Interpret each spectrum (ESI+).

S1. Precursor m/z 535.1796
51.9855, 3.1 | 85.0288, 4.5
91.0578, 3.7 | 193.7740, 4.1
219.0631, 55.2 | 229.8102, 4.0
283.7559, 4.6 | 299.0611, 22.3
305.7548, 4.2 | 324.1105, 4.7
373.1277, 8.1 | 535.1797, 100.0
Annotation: Ion formula probably C24H32NaO12+. Retention time: 1.4 min.
Peak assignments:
85.0288 C4H5O2+
219.0631 C10H12NaO4+
299.0611 C9H15O11+
535.1797 C24H32NaO12+ (precursor)

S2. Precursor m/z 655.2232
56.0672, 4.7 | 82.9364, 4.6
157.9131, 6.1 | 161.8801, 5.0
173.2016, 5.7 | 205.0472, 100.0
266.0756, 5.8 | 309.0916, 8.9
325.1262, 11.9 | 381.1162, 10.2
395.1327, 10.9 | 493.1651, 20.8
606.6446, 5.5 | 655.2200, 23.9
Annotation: Likely formula C28H40O16 ([M+Na]+, ion C28H40NaO16+). Retention time: 1.4 min.
Peak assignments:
205.0472 C9H10NaO4+
309.0916 C22H13O2+
325.1262 C14H22NaO7+
655.2200 C28H40NaO16+ (precursor)

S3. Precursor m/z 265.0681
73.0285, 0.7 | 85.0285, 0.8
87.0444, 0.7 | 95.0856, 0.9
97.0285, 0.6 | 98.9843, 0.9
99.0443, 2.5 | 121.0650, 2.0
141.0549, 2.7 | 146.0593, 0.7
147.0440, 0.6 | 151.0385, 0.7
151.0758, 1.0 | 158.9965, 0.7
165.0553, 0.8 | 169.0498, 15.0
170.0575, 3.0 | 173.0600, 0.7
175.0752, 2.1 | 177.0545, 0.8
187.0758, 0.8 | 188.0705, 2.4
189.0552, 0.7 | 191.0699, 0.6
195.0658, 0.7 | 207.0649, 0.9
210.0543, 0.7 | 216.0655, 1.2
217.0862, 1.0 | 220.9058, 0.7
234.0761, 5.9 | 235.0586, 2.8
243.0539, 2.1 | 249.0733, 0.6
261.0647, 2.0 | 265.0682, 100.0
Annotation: Ion formula probably C11H14NaO6+. Retention time: 1.4 min.
Peak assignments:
73.0285 C3H5O2+ (loss of C8H9NaO4)
85.0285 C4H5O2+ (loss of C7H9NaO4)
87.0444 C4H7O2+ (loss of C7H7NaO4)
95.0856 C7H11+ (loss of C4H3NaO6)
97.0285 C5H5O2+ (loss of C6H9NaO4)
99.0443 C5H7O2+ (loss of C6H7NaO4)
121.0650 C8H9O+ (loss of C3H5NaO5)
141.0549 C7H9O3+ (loss of C4H5NaO3)
147.0440 C9H7O2+ (loss of C2H7NaO4)
151.0385 C8H7O3+ (loss of C3H7NaO3)
151.0758 C9H11O2+ (loss of C2H3NaO4)
165.0553 C9H9O3+ (loss of C2H5NaO3)
169.0498 C8H9O4+ (loss of C3H5NaO2)
170.0575 C8H10O4+•
173.0600 C11H9O2+ (loss of H5NaO4)
177.0545 C10H9O3+ (loss of CH5NaO3)
189.0552 C11H9O3+ (loss of H5NaO3)
191.0699 C11H11O3+ (loss of H3NaO3)
195.0658 C10H11O4+ (loss of CH3NaO2)
207.0649 C11H11O4+ (loss of H3NaO2)
235.0586 C10H12NaO5+ (loss of CH2O)
265.0682 C11H14NaO6+ (precursor)

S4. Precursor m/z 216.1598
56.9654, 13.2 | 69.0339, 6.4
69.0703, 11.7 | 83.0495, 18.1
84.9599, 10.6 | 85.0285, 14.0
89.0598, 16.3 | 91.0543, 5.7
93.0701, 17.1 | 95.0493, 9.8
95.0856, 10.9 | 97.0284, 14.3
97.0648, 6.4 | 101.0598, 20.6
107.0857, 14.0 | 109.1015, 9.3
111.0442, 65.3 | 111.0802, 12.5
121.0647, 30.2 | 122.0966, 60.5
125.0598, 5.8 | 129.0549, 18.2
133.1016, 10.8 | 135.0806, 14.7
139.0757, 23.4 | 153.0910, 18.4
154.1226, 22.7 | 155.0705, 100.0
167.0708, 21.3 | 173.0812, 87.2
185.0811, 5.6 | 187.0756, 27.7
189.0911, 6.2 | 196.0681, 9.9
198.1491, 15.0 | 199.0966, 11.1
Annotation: Ion formula probably C11H22NO3+. Retention time: 1.8 min.
Peak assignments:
69.0339 C4H5O+ (loss of C7H17NO2)
69.0703 C5H9+ (loss of C6H13NO3)
83.0495 C5H7O+ (loss of C6H15NO2)
85.0285 C4H5O2+ (loss of C7H17NO)
91.0543 C7H7+ (loss of C4H15NO3)
93.0701 C7H9+ (loss of C4H13NO3)
95.0493 C6H7O+ (loss of C5H15NO2)
95.0856 C7H11+ (loss of C4H11NO3)
97.0284 C5H5O2+ (loss of C6H17NO)
97.0648 C6H9O+ (loss of C5H13NO2)
101.0598 C5H9O2+ (loss of C6H13NO)
107.0857 C8H11+ (loss of C3H11NO3)
109.1015 C8H13+ (loss of C3H9NO3)
111.0442 C6H7O2+ (loss of C5H15NO)
111.0802 C7H11O+ (loss of C4H11NO2)
121.0647 C8H9O+ (loss of C3H13NO2)
122.0966 C8H12N+ (loss of C3H10O3)
129.0549 C6H9O3+ (loss of C5H13N)
133.1016 C10H13+ (loss of CH9NO3)
135.0806 C9H11O+ (loss of C2H11NO2)
139.0757 C8H11O2+ (loss of C3H11NO)
153.0910 C9H13O2+ (loss of C2H9NO)
154.1226 C9H16NO+ (loss of C2H6O2)
198.1491 C11H20NO2+ (loss of H2O)

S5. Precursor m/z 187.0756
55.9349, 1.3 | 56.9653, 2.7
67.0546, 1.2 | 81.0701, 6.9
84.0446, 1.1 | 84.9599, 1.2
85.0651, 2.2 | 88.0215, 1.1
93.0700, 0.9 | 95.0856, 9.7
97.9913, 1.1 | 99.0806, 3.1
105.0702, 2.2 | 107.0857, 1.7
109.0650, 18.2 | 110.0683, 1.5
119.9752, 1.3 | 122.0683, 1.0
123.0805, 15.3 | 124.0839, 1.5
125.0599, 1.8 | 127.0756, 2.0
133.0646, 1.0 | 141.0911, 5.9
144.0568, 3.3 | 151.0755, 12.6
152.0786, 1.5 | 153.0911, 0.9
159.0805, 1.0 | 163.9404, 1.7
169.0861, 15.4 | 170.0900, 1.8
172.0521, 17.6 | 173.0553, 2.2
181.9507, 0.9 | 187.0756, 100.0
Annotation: Ion formula probably C12H11O2+. Retention time: 2.0 min.

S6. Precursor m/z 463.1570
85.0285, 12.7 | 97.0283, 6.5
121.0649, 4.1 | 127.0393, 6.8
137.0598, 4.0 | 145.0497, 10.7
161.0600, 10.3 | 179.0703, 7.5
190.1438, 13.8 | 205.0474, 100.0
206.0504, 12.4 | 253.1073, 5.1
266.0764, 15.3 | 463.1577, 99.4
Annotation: Likely formula C21H28O10 ([M+Na]+, ion C21H28NaO10+). A better scan would help confirm this. Retention time: 2.0 min.
Ranked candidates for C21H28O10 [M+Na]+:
COc1cc(C(O)C(CO)Oc2c(OC)cc(C(O)C(O)CO)cc2OC)ccc1O, p=0.28
not listed, p=0.72
Peak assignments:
85.0285 C4H5O2+
97.0283 C5H5O2+
121.0649 C8H9O+
127.0393 C6H7O3+
137.0598 C8H9O2+
145.0497 C6H9O4+
161.0600 C10H9O2+
179.0703 C10H11O3+
205.0474 C9H10NaO4+
253.1073 C13H17O5+
266.0764 C11H15NaO6+•
463.1577 C21H28NaO10+ (precursor)

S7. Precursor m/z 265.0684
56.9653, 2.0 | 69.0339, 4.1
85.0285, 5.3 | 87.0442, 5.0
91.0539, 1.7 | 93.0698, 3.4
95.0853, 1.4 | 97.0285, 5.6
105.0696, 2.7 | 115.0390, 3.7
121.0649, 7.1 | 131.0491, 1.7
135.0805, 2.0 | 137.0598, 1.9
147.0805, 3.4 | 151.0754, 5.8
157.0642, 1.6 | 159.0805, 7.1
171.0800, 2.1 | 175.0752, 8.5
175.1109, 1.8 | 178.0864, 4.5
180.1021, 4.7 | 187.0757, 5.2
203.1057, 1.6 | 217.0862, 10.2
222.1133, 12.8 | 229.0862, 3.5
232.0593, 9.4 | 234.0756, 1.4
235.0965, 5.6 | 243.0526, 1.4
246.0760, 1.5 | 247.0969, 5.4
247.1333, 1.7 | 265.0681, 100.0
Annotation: Ion formula C11H14NaO6+; adduct and structure open. Another ion of the same compound would help confirm this. Retention time: 1.6 min.

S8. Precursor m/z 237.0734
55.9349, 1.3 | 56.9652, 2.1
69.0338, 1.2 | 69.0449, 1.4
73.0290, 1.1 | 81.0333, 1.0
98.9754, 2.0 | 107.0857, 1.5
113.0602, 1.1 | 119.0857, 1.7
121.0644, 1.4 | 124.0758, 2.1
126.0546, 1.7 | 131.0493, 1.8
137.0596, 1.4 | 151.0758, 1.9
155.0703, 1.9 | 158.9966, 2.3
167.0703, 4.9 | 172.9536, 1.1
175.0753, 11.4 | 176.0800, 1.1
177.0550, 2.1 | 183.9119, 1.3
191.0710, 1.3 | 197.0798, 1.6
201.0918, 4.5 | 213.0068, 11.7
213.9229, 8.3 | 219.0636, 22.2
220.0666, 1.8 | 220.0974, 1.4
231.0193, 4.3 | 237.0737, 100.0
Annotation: Ion formula probably C10H14NaO5+. Retention time: 1.4 min.

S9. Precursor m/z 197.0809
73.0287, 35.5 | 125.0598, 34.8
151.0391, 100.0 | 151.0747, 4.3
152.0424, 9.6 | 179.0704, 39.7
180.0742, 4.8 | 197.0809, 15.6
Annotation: [M+H]+ of C10H12O4; best candidate, uncertain: beta-Hydroxypropiovanillone, COc1cc(C(=O)CCO)ccc1O. Likely class: Organooxygen compounds. Retention time: 1.8 min.
Ranked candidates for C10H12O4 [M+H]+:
beta-Hydroxypropiovanillone, COc1cc(C(=O)CCO)ccc1O, p=0.57
3-hydroxy-1-(3-hydroxy-4-methoxyphenyl)propan-1-one, COc1ccc(C(=O)CCO)cc1O, p=0.03
not listed, p=0.40
Peak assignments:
73.0287 C3H5O2+ (loss of C7H8O2)
125.0598 C7H9O2+ (loss of C3H4O2)
151.0391 C8H7O3+ (loss of C2H6O)
151.0747 C9H11O2+ (loss of CH2O2)
179.0704 C10H11O3+ (loss of H2O)
197.0809 C10H13O4+ (precursor)

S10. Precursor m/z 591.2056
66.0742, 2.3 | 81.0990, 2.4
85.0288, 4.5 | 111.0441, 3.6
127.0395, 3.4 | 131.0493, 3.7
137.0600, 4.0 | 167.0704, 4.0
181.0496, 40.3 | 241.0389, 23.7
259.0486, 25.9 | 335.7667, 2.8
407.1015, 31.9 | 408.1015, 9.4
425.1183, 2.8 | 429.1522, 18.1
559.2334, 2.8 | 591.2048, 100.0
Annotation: [M+H]+ of C28H29F3N4O7; best candidate, uncertain: O=C(NC1CCN(C2CCC(C(F)(F)F)CC2)CC1)c1cc(-c2c(O)cc(O)cc2Oc2ccc([N+](=O)[O-])cc2)on1. A better scan would help confirm this. Retention time: 1.9 min.
Ranked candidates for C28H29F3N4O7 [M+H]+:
O=C(NC1CCN(C2CCC(C(F)(F)F)CC2)CC1)c1cc(-c2c(O)cc(O)cc2Oc2ccc([N+](=O)[O-])cc2)on1, p=0.60
not listed, p=0.40
Peak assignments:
85.0288 C4H5O2+
111.0441 C6H7O2+
131.0493 C9H7O+
167.0704 C9H11O3+
181.0496 C9H9O4+
407.1015 C17H16FN4O7+ (loss of C11H14F2)
591.2048 C28H30F3N4O7+ (precursor)

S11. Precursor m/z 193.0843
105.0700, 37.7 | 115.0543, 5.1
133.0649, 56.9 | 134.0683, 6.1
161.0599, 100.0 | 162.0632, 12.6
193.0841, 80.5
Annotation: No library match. No formula scored well. By mass alone: 115.0543 C9H7+, 105.0700 C8H9+. Retention time: 1.8 min.

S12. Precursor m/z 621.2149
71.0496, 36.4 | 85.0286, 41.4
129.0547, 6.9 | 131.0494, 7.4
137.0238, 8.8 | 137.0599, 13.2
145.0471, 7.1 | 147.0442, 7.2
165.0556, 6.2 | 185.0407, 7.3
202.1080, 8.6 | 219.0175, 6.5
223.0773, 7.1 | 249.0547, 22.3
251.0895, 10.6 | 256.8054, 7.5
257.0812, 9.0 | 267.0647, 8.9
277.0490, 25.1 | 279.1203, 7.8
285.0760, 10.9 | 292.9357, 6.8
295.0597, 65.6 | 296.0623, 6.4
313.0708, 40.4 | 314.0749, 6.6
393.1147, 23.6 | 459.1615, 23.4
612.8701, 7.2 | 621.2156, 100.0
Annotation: Ion formula probably C28H38NaO14+. A better scan would help confirm this. Retention time: 2.0 min.
Peak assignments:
71.0496 C4H7O+
85.0286 C4H5O2+
129.0547 C6H9O3+
131.0494 C9H7O+
137.0238 C7H5O3+
137.0599 C8H9O2+
145.0471 C4H10NaO4+
147.0442 C9H7O2+
165.0556 C9H9O3+
249.0547 C16H9O3+
251.0895 C11H16NaO5+
257.0812 C15H13O4+
267.0647 C16H11O4+
279.1203 C13H20NaO5+
285.0760 C16H13O5+
313.0708 C17H13O6+
393.1147 C17H22NaO9+
459.1615 C22H28NaO9+ (loss of C6H10O5)
621.2156 C28H38NaO14+ (precursor)

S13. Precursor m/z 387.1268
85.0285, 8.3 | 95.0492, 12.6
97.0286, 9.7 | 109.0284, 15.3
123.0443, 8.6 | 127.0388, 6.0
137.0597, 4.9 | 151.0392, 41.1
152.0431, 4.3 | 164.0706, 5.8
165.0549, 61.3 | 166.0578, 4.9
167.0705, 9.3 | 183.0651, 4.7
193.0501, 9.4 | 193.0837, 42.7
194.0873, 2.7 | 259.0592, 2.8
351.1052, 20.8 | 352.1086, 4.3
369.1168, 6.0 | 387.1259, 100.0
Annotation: Ion formula probably C15H24NaO10+. Another ion of the same compound would help confirm this. Retention time: 1.5 min.
Peak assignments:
85.0285 C4H5O2+
95.0492 C6H7O+
97.0286 C5H5O2+
109.0284 C6H5O2+
123.0443 C7H7O2+
127.0388 C6H7O3+
137.0597 C8H9O2+
151.0392 C8H7O3+
165.0549 C9H9O3+
167.0705 C9H11O3+
183.0651 C9H11O4+
193.0501 C10H9O4+ (loss of C5H15NaO6)
193.0837 C9H14NaO3+ (loss of C6H10O7)
369.1168 C15H22NaO9+ (loss of H2O)
387.1259 C15H24NaO10+ (precursor)

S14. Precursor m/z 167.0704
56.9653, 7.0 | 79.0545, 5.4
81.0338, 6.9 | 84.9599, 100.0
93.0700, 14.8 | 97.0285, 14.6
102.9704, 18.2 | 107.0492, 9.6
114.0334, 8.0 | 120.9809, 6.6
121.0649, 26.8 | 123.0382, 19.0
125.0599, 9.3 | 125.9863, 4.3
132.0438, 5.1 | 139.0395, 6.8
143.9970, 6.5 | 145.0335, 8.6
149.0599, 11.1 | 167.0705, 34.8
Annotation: Ion formula C9H11O3+; adduct and structure open. Some main peaks are unassigned, so the spectrum may be mixed. Retention time: 1.8 min.

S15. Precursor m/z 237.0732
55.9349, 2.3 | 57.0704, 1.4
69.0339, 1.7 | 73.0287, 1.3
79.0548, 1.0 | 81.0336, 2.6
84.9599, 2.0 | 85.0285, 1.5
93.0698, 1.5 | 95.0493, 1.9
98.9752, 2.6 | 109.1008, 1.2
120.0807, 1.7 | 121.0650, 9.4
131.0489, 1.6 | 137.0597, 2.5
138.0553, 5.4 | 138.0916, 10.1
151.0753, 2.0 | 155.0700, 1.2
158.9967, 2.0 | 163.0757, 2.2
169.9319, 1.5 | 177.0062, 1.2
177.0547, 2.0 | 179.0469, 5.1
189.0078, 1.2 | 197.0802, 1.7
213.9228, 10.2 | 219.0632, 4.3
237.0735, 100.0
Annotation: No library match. No formula scored well. Losses from the precursor: H2O to 219.0632. By mass alone: 109.1008 C8H13+, 95.0493 C6H7O+, 93.0698 C7H9+, 85.0285 C4H5O2+, 79.0548 C6H7+, 73.0287 C3H5O2+, 69.0339 C4H5O+, 57.0704 C4H9+. Retention time: 1.2 min.

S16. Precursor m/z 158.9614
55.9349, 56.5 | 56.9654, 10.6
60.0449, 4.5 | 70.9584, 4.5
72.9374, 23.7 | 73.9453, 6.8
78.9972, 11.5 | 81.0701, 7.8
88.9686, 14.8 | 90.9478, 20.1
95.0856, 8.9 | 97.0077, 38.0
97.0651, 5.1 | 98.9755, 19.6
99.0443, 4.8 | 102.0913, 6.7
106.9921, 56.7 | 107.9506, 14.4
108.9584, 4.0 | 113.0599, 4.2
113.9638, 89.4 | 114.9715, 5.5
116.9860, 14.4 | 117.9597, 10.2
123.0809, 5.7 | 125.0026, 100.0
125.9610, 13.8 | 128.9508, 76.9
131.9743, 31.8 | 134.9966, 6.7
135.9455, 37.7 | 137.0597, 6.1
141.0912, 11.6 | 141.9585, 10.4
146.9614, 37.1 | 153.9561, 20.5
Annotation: Likely inorganic or metal-containing ion. Retention time: 1.4 min.

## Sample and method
Instrument: Q Exactive
Material: bedding
Run type: medium control
Title: ONR RatStudy
